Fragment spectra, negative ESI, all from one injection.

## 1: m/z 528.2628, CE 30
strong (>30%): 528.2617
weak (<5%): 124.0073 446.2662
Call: Ion formula probably C26H42NO8S-. This scan alone may not settle the call. (p = 0.82). tR 3.9 min.
Structure candidates for C26H43NO8S [M-H]-, most likely first: CC(C=CC(=O)NCCS(=O)(=O)O)C1CCC2C3C(O)C(O)C4CC(O)CCC4(C)C3CC(O)C12C (0.19); CC(CCC(=O)NCCS(=O)(=O)O)C1CCC2C3C(O)C(O)C4CC(=O)CCC4(C)C3CC(O)C12C (0.03); not listed (0.78)
Annotated peaks: 124.0073 C2H6NO3S-; 446.2662 C26H38O6-•; 528.2617 C26H42NO8S- (precursor)

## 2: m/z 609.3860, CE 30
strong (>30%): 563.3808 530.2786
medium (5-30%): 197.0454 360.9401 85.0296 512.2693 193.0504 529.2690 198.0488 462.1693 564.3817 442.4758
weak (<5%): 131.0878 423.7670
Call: Ion formula probably C31H53N4O8-. This scan alone may not settle the call. (p = 0.87). tR 3.9 min.
Annotated peaks: 85.0296 C4H5O2-; 193.0504 C10H9O4-; 197.0454 C9H9O5-; 563.3808 C30H51N4O6- (loss of CH2O2)

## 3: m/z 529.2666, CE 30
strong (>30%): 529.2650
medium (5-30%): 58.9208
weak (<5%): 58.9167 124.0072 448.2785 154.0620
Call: Ion formula probably C26H42NO8S-. The selected precursor is its M+1 isotope peak. tR 3.9 min.

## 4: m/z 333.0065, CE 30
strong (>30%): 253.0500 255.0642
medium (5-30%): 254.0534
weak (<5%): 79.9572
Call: Likely formula C15H10O7S ([M-H]-, ion C15H9O7S-). Some main peaks are unassigned, so the spectrum may be mixed. tR 3.9 min.

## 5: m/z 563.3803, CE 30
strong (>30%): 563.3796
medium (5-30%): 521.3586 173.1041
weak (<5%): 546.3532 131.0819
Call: Likely Arg-CA, CC(CCC(=O)NC(CCCNC(=N)N)C(=O)O)C1CCC2C3C(O)CC4CC(O)CCC4(C)C3CC(O)C12C or a close isomer (C30H52N4O6, [M-H]-). (p = 0.88). tR 3.9 min.
Annotated peaks: 131.0819 C5H11N2O2-; 173.1041 C6H13N4O2-; 521.3586 C29H49N2O6- (loss of CH2N2); 546.3532 C30H48N3O6- (loss of NH3); 563.3796 C30H51N4O6- (precursor)

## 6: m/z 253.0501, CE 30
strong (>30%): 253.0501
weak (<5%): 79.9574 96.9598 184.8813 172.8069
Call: Ion formula probably C15H9O4-. May be an in-source fragment. tR 3.9 min.

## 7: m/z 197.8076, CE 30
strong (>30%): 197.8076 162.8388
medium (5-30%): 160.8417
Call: Likely inorganic or metal-containing ion. This scan alone may not settle the call. (p = 0.78). tR 3.9 min.

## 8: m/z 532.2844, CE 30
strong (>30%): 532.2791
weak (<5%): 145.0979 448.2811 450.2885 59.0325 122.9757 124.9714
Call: Ion formula probably C26H44NO8S-. The selected precursor is its M+2 isotope peak. tR 3.9 min.

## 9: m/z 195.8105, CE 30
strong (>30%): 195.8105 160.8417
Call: Likely inorganic or metal-containing ion. (p = 0.80). tR 3.9 min.

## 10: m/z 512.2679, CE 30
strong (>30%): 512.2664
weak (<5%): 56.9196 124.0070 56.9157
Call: Ion formula probably C26H42NO7S-. This ion alone may not settle the call. tR 3.9 min.

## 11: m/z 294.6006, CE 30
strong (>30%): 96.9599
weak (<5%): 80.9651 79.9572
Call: Likely multiply charged ion. This ion alone may not settle the call. (p = 0.90). tR 3.9 min.

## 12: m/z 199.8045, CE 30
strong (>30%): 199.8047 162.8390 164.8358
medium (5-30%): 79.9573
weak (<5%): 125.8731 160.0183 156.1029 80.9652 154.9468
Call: Likely inorganic or metal-containing ion. (p = 0.80). tR 3.9 min.

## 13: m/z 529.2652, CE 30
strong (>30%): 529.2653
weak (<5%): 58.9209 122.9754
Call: Ion formula probably C26H41O11-. This ion alone may not settle the call. tR 4.0 min.

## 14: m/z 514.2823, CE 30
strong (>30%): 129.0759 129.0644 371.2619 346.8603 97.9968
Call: Ion formula probably C26H44NO7S-. This scan alone may not settle the call. tR 4.0 min.

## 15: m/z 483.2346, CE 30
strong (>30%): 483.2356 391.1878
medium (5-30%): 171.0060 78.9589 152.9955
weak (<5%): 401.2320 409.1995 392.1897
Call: Likely formula C21H41O10P ([M-H]-, ion C21H40O10P-). (p = 0.80). tR 4.0 min.
Annotated peaks: 78.9589 O3P-; 152.9955 C3H6O5P-; 171.0060 C3H8O6P-; 391.1878 C18H32O7P- (loss of C3H8O3); 409.1995 C18H34O8P- (loss of C3H6O2); 483.2356 C21H40O10P- (precursor)

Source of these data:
Organism or sample type: Mus musculus
Instrument: Thermo Orbitrap Exploris 120
Dose: 24 mg/kg
Strain: C57BL/6J
Time: 8 weeks
Extract: 80% methanol-water
Treatment: sodium fluoride (gavage)
Material: ileal contents
Study: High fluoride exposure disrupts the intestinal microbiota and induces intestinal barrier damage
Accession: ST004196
